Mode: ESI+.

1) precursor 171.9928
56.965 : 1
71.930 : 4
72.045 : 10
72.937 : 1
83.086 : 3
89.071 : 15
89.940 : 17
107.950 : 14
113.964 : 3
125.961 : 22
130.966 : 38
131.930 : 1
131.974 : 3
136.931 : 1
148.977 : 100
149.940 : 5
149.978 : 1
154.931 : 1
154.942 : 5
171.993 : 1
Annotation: Likely inorganic or metal-containing ion. tR 74 s.

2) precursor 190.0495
56.965 : 3
64.963 : 2
139.982 : 3
146.060 : 19 = C9H8NO+ loss of CO2
148.977 : 3
154.942 : 4
156.916 : 2
162.055 : 100 = C9H8NO2+ loss of CO
163.058 : 4
166.126 : 2
167.976 : 2
172.941 : 8
172.955 : 17
183.782 : 2
190.050 : 73 = C10H8NO3+ (precursor)
Annotation: Likely formula C10H7NO3 ([M+H]+, ion C10H8NO3+). This scan alone may not settle the call. tR 75 s.
Possible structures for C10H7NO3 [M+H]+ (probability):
Kynurenic acid, O=C(O)c1cc(=O)c2ccccc2[nH]1: 0.44
2-oxoquinolizine-3-carboxylic acid, O=C(O)c1cn2ccccc2cc1=O: 0.05
(4-oxo-1H-quinolin-2-yl) formate, O=COc1cc(=O)c2ccccc2[nH]1: 0.04
not listed: 0.47

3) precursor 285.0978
52.943 : 3
56.955 : 2
214.097 : 26 = C12H12N3O+ loss of C2HNO2
257.106 : 3
260.102 : 16
285.098 : 100 = C14H13N4O3+ (precursor)
Annotation: Likely formula C14H12N4O3 ([M+H]+, ion C14H13N4O3+). tR 80 s.
Possible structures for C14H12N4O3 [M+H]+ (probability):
Nc1ccc(-c2ccc(C=NN3CC(=O)NC3=O)o2)cc1: 0.07
Cn1c(=O)[nH]c(=O)c2[nH]c(-c3ccc4c(c3)COC4)nc21: 0.04
not listed: 0.89

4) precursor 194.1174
58.066 : 22 = C3H8N+
59.954 : 1
66.927 : 1
71.952 : 1
107.049 : 4 = C7H7O+ loss of C4H9NO
110.061 : 1
111.968 : 1
113.963 : 1
131.836 : 1
132.919 : 1
135.044 : 56 = C8H7O2+ loss of C3H9N
136.048 : 1
141.970 : 1
149.060 : 1
170.914 : 5
188.853 : 1
188.924 : 16
194.117 : 100 = C11H16NO2+ (precursor)
Annotation: [M]+ of C11H16NO2; best candidate, uncertain: (4-carboxyphenyl)methyl-trimethylazanium, C[N+](C)(C)Cc1ccc(C(=O)O)cc1. Class: Benzene and substituted derivatives. tR 83 s.
Possible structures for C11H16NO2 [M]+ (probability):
(4-carboxyphenyl)methyl-trimethylazanium, C[N+](C)(C)Cc1ccc(C(=O)O)cc1: 0.67
(3-carboxyphenyl)methyl-trimethylazanium, C[N+](C)(C)Cc1cccc(C(=O)O)c1: 0.03
not listed: 0.30

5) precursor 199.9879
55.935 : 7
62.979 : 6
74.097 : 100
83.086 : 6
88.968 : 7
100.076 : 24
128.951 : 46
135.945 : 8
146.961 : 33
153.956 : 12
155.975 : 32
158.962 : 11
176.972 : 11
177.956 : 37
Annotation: Likely inorganic or metal-containing ion. tR 90 s.

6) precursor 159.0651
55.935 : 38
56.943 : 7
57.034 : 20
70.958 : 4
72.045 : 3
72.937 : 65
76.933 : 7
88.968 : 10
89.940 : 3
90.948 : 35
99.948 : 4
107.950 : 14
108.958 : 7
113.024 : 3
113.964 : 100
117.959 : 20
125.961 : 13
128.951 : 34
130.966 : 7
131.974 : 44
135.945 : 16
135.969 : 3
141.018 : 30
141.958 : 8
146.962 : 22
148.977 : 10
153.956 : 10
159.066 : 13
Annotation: Ion formula probably C7H11O4+. The call may need more than this one scan. Much of the strong signal is not assigned to this ion. tR 92 s.

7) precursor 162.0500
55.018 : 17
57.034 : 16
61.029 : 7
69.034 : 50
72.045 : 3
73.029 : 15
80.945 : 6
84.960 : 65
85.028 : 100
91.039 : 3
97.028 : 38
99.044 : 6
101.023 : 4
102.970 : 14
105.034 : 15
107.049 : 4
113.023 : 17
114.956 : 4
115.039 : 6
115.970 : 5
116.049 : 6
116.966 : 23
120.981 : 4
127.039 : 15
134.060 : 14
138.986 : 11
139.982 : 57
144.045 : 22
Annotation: Small ions: 61.029 C2H5O2+. Formula: undetermined. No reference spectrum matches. tR 95 s.

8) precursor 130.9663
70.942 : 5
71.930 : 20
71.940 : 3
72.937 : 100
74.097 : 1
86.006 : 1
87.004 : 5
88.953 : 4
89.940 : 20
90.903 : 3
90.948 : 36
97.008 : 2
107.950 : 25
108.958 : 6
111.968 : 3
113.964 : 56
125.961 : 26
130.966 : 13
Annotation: Likely inorganic or metal-containing ion. tR 96 s.

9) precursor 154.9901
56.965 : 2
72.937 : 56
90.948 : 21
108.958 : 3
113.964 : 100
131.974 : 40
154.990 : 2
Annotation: Likely inorganic or metal-containing ion. tR 98 s.

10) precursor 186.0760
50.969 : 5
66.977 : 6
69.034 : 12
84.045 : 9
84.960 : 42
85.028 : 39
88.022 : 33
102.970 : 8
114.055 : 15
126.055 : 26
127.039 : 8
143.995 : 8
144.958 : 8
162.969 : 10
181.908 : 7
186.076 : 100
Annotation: The ion is C8H12NO4+. This scan alone may not settle the call. tR 101 s.

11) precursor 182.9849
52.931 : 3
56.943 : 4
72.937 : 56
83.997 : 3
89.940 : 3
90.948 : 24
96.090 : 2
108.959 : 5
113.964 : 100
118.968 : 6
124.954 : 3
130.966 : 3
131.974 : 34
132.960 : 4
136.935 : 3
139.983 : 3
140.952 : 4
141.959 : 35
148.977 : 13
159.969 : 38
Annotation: Likely inorganic or metal-containing ion. tR 102 s.

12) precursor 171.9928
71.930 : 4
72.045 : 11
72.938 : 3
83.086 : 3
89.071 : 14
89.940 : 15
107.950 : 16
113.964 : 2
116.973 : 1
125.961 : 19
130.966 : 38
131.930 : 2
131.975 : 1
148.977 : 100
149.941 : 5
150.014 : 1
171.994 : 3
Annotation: Likely inorganic or metal-containing ion. tR 105 s.

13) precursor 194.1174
58.066 : 17 = C3H8N+
107.049 : 3 = C7H7O+ loss of C4H9NO
111.968 : 1
113.964 : 1
135.044 : 66 = C8H7O2+ loss of C3H9N
136.047 : 3
149.060 : 1
170.914 : 3
170.973 : 1
188.925 : 7
194.117 : 100 = C11H16NO2+ (precursor)
Annotation: [M]+ of C11H16NO2; a weak lead is (4-carboxyphenyl)methyl-trimethylazanium, C[N+](C)(C)Cc1ccc(C(=O)O)cc1 or something close to it. tR 113 s.
Possible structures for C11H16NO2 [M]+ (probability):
(4-carboxyphenyl)methyl-trimethylazanium, C[N+](C)(C)Cc1ccc(C(=O)O)cc1: 0.48
(3-carboxyphenyl)methyl-trimethylazanium, C[N+](C)(C)Cc1cccc(C(=O)O)c1: 0.06
not listed: 0.46

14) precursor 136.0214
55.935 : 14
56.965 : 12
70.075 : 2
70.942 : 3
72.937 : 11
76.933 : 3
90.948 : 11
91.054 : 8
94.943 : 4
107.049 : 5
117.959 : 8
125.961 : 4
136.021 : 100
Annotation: Likely inorganic or metal-containing ion. tR 113 s.

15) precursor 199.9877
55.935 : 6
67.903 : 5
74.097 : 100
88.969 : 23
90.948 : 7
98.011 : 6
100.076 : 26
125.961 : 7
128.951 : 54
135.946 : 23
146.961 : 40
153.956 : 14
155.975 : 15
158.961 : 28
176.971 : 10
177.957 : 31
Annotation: Likely inorganic or metal-containing ion. tR 121 s.

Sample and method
Instrument: Q Exactive
Preparation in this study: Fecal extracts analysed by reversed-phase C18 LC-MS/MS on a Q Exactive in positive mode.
Run type: medium control
Dataset: ONR Primary - Rat - fecal
